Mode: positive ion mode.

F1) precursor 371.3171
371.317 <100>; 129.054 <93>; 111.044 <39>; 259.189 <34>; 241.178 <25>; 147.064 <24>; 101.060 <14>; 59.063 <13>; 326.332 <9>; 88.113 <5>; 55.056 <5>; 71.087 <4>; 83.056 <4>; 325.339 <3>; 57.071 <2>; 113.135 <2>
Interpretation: The ion is C22H43O4+. A better scan would help confirm this. tR 4.2 min.

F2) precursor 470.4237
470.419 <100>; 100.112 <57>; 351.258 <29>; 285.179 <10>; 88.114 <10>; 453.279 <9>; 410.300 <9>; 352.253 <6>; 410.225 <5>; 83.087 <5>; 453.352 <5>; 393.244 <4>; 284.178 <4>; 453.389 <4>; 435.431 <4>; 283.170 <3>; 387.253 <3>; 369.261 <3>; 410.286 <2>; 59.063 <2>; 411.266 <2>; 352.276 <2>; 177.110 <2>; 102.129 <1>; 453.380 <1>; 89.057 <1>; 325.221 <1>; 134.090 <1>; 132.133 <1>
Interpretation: Tentative composition C28H56NO4+. A better scan would help confirm this. tR 4.2 min.

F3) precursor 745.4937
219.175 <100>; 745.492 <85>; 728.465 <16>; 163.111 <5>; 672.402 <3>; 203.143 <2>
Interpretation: [M+NH4]+ of C44H61N3O6; best candidate, uncertain: CC(C)(C)c1cc(Cn2c(=O)n(Cc3cc(C(C)(C)C)c(O)c(C(C)(C)C)c3)c(=O)n(Cc3cc(C(C)(C)C)c(O)c(C(C)(C)C)c3)c2=O)ccc1O. tR 4.2 min.
Possible structures for C44H61N3O6 [M+NH4]+ (probability): CC(C)(C)c1cc(Cn2c(=O)n(Cc3cc(C(C)(C)C)c(O)c(C(C)(C)C)c3)c(=O)n(Cc3cc(C(C)(C)C)c(O)c(C(C)(C)C)c3)c2=O)ccc1O (67%); not listed (33%)

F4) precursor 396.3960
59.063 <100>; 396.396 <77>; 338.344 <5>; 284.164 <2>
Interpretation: Tentative composition C24H50N3O+. Another ion of the same compound would help confirm this. Much of the strong signal is not assigned to this ion. tR 4.4 min.

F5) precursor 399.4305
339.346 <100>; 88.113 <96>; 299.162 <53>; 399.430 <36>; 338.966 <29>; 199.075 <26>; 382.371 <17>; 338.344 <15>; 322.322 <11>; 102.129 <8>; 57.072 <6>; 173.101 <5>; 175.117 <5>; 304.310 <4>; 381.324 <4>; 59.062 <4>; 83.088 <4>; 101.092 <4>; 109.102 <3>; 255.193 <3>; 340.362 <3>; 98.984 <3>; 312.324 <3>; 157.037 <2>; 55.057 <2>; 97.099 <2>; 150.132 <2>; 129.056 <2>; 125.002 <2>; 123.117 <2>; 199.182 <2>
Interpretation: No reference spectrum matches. Formula: undetermined. Small ions: 102.129 C6H16N+, 88.113 C5H14N+. tR 4.4 min.

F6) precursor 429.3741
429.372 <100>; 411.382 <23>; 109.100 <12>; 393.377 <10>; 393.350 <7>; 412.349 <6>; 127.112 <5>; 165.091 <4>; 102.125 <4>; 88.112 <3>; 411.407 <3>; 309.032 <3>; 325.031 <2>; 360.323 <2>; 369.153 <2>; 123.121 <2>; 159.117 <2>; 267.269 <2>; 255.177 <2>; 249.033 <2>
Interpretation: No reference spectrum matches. Formula: undetermined. Mass differences fit NH3 to 412.349. Small ions: 159.117 C12H15+, 88.112 C5H14N+. tR 4.4 min.

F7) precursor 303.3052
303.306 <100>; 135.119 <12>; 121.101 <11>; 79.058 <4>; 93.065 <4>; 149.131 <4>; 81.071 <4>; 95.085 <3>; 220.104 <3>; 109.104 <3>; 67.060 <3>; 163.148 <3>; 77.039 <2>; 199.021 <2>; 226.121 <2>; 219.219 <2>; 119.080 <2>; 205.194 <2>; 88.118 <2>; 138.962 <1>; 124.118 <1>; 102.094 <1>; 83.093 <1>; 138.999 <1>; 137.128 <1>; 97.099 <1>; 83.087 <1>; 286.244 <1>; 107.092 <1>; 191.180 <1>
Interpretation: Tentative composition C22H39+. Possibly formed in the source. tR 4.5 min.

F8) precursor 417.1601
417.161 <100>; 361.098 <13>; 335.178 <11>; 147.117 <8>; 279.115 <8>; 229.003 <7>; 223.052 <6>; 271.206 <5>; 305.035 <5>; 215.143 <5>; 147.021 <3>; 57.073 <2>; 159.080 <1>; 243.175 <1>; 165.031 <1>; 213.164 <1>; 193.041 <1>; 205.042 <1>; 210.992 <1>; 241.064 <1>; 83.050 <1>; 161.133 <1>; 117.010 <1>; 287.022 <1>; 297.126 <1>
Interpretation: Likely CC(C)(C)c1ccc(OP2OCC3(COP(O)OC3)CO2)c(C(C)(C)C)c1 (C19H30O6P2, [M+H]+). Class: Benzene and substituted derivatives. tR 4.6 min.
Possible structures for C19H30O6P2 [M+H]+ (probability): CC(C)(C)c1ccc(OP2OCC3(COP(O)OC3)CO2)c(C(C)(C)C)c1 (79%); not listed (21%)

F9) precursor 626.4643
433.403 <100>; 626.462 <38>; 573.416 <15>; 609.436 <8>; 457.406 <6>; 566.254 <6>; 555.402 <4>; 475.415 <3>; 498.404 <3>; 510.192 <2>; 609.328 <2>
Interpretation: Ion C35H64NO8+, likely [M+NH4]+ of C35H60O8; structure open. tR 4.6 min.
Possible structures for C35H60O8 [M+NH4]+ (probability): CCCCCCCCCCCCCCCCCCCCCCCc1cc(O)cc(OC2OC(C(=O)O)C(O)C(O)C2O)c1 (in silico) (14%); CCCCCCCCCCCCCCCCCCCCCc1cc(OC)c(C)c(OC2OC(C(=O)O)C(O)C(O)C2O)c1 (in silico) (3%); not listed (83%)

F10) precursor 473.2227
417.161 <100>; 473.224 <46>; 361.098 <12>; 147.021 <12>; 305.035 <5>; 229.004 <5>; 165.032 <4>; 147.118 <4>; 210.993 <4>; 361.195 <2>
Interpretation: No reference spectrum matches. Ranked ion formulas (unconfirmed): C23H39O6P2+ (100% of fragment height). Mass differences fit C4H8 to 417.161. tR 4.7 min.

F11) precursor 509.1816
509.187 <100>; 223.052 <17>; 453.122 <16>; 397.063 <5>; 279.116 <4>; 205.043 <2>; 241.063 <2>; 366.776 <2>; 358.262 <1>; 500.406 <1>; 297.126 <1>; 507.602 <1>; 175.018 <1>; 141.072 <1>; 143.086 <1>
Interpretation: Likely metal adduct ion. tR 4.7 min.

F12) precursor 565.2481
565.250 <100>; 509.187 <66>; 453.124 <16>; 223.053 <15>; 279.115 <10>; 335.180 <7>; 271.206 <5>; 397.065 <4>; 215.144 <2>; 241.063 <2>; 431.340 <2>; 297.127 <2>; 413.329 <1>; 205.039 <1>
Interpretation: Tentative composition C29H43O7P2+. tR 4.7 min.

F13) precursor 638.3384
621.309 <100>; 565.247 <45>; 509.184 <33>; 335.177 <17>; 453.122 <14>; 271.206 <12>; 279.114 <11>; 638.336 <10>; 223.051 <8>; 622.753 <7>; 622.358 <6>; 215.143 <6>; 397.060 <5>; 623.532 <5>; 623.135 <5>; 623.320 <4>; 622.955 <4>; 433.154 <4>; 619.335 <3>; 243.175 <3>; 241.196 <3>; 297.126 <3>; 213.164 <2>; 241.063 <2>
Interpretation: Tentative composition C33H54NO7P2+. tR 4.7 min.
Possible structures for C33H50O7P2 [M+NH4]+ (probability): CC(C)(C)c1ccc(OP2OCC3(CO2)COP(=O)(Oc2ccc(C(C)(C)C)cc2C(C)(C)C)OC3)c(C(C)(C)C)c1 (39%); not listed (61%)

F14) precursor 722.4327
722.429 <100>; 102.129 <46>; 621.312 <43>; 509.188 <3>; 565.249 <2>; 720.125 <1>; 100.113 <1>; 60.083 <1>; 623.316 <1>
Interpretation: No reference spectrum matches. Ranked ion formulas (unconfirmed): C35H64NO14+ (84% of fragment height). Small ions: 102.129 C6H16N+. tR 4.8 min.

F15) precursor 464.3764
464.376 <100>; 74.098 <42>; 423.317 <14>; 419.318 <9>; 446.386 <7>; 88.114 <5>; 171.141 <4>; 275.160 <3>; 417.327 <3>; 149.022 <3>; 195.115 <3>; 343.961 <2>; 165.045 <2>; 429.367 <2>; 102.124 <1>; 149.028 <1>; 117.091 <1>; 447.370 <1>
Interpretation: Tentative composition C28H50NO4+. A better scan would help confirm this. tR 5.0 min.

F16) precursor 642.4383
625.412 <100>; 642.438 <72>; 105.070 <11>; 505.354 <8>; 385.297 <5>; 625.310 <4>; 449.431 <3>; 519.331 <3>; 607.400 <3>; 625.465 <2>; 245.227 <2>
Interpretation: Tentative composition C38H60NO7+. tR 5.0 min.
Possible structures for C38H56O7 [M+NH4]+ (probability): CCCCCCCCCCCCCCCC(=O)OCC(O)C1OC(c2ccc(C)cc2)OC2COC(c3ccc(C)cc3)OC21 (in silico) (10%); not listed (90%)

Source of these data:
Sample origin: Rattus norvegicus
Sample: time: 126 week of age; method: RP LC-QTOF; strain: low capacity runner (LCR); material: plasma; sex: Male; treatment: untrained control
Study: Metabolomics Workbench ST000759 - GNPS - Age and exercise effect on metabolomics in rats
